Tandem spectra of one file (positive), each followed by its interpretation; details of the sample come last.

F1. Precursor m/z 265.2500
strong (>30%): 81.0695 [C6H9+] 93.0701 [C7H9+] 95.0845 [C7H11+] 107.0849 [C8H11+] 109.1008 [C8H13+] 121.0994 [C9H13+] 135.1147 [C10H15+] 149.1301 265.2498 [C18H33O+ precursor]
medium (5-30%): 79.0542 [C6H7+] 83.0854 [C6H11+] 97.0642 [C6H9O+] 123.0793 [C8H11O+] 247.2391 [C18H31+ (loss of H2O)]
Assignment: Ion formula C18H33O+; adduct and structure open. Likely class: Fatty Acyls. This scan alone may not settle the call. Estimated probability 0.94. It comes off at 7.6 min.

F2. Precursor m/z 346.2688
strong (>30%): 123.0783 179.1429 [C12H19O+] 346.2675 [C20H37NNaO2+ precursor]
medium (5-30%): 97.0638 109.0624 [C5H10NaO+] 109.0991 119.0849 [C9H11+] 121.0994 137.0586 137.0964 [C9H13O+] 139.0718 [C6H12NaO2+] 219.1353 [C12H20NaO2+] 259.1234
Assignment: Probably NAE 18:2, C20H37NO2, as [M+Na]+. This ion alone may not settle the call. Estimated probability 0.77. It comes off at 7.6 min.

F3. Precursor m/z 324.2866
strong (>30%): 81.0696 [C6H9+] 93.0690 [C7H9+] 95.0847 [C7H11+] 109.1003 [C8H13+] 306.2763 [C20H36NO+ (loss of H2O)]
medium (5-30%): 67.0545 [C5H7+] 79.0541 [C6H7+] 91.0531 [C7H7+] 105.0686 [C8H9+] 107.0842 [C8H11+] 119.0838 [C9H11+] 123.1145 133.0998 [C10H13+] 307.2646 [C20H35O2+ (loss of NH3)]
Assignment: Ion C20H38NO2+, likely [M+H]+ of C20H37NO2; structure open. Estimated probability 0.98. It comes off at 7.7 min.

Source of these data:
Species: Homo sapiens
Mass spectrometer: maXis
Study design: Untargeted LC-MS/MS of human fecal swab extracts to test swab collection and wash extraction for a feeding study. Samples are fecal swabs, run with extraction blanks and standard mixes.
Material: feces (swab extract)
Extract: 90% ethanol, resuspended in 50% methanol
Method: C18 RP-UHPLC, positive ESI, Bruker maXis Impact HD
Dataset: feeding study
Repository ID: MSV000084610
